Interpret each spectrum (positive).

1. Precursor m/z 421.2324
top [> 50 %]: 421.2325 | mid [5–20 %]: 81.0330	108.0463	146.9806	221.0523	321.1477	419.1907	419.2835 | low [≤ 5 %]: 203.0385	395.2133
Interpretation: Best ion formula, uncertain: C18H39NaO7P+. Observed at 365 s.

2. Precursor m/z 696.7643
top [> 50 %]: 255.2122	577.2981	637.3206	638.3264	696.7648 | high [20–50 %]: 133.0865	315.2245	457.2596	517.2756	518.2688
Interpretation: Fragments with one fitting formula: 133.0865 C6H13O3+. Observed at 366 s.

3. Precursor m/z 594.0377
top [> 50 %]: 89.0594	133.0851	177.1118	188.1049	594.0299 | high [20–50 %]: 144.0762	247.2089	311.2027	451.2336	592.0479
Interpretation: Fragments with one fitting formula: 144.0762 C5H10N3O2+, 89.0594 C4H9O2+. Observed at 369 s.

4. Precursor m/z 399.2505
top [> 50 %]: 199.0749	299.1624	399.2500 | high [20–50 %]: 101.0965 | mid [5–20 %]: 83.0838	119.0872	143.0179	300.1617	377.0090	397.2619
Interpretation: Likely Tri(butoxyethyl)phosphate, CCCCOCCOP(=O)(OCCOCCCC)OCCOCCCC (C18H39O7P, [M+H]+). This scan alone may not settle the call. Observed at 365 s.
Peaks: 101.0965: C6H13O+ (*CCOCCCC); 299.1624: C12H28O6P+ (*OP(=O)(OCCOCCCC)OCCOCCCC); 399.2500: precursor
Possible structures for C18H39O7P [M+H]+ (probability): Tri(butoxyethyl)phosphate, CCCCOCCOP(=O)(OCCOCCCC)OCCOCCCC (89%); none of these (11%)

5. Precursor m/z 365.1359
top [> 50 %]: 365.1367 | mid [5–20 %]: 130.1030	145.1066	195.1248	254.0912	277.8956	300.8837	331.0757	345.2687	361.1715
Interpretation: Best ion formula, uncertain: C20H22NaO5+. This scan alone may not settle the call. Observed at 364 s.

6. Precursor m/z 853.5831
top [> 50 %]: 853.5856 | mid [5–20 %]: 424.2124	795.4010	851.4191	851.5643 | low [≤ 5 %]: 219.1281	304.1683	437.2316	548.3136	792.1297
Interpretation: Best ion formula, uncertain: C42H86NaO15+. Another ion of the same compound would help confirm this. Observed at 363 s.

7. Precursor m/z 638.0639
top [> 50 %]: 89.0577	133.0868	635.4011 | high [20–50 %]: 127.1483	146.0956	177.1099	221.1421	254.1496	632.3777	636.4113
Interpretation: Fragments with one fitting formula: 146.0956 C10H12N+, 127.1483 C9H19+. Observed at 367 s.

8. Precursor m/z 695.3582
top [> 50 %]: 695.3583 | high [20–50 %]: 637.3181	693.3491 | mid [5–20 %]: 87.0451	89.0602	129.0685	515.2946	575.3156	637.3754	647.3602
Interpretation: Best ion formula, uncertain: C34H56NaO13+. This scan alone may not settle the call. Observed at 359 s.

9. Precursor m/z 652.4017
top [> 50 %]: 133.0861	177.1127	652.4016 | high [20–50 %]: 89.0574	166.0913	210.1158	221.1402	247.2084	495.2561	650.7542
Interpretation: Best ion formula, uncertain: C35H58NO10+. This spectrum alone may not be enough to confirm it. Observed at 367 s.
Peaks: 495.2561: C26H39O9+ loss of C9H19NO; 652.4016: precursor

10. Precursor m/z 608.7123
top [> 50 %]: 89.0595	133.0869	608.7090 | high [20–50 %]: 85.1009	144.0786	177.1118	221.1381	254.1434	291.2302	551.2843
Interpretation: Fragments with one fitting formula: 89.0595 C4H9O2+, 85.1009 C6H13+. Observed at 369 s.

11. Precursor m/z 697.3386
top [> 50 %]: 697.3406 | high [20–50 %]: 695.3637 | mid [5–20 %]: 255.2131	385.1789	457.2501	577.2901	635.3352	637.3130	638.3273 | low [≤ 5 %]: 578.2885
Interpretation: Best ion formula, uncertain: C33H54NaO14+. This scan alone may not settle the call. Observed at 362 s.

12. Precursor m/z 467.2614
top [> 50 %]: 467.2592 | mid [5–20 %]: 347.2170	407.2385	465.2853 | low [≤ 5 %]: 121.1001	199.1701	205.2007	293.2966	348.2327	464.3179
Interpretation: Best ion formula, uncertain: C23H40NaO8+. Observed at 367 s.

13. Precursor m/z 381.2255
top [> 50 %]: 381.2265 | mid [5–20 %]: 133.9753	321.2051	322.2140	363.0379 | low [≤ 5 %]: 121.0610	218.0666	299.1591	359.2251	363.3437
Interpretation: Best ion formula, uncertain: C19H34NaO6+. This scan alone may not settle the call. Observed at 364 s.

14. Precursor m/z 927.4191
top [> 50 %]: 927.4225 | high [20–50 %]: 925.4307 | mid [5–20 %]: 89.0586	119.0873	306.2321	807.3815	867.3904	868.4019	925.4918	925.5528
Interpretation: Best ion formula, uncertain: C43H68NaO20+. This scan alone may not settle the call. Observed at 366 s.

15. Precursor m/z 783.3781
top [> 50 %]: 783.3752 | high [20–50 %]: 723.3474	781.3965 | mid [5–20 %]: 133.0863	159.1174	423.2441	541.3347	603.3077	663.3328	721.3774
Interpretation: Fragments with one fitting formula: 159.1174 C12H15+, 133.0863 C6H13O3+. Observed at 369 s.

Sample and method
Source: Homo sapiens
MS platform: maXis impact HD
Sample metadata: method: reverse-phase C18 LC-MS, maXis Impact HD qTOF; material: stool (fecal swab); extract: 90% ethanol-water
Title: American Gut Phase 1 - Metabolomics
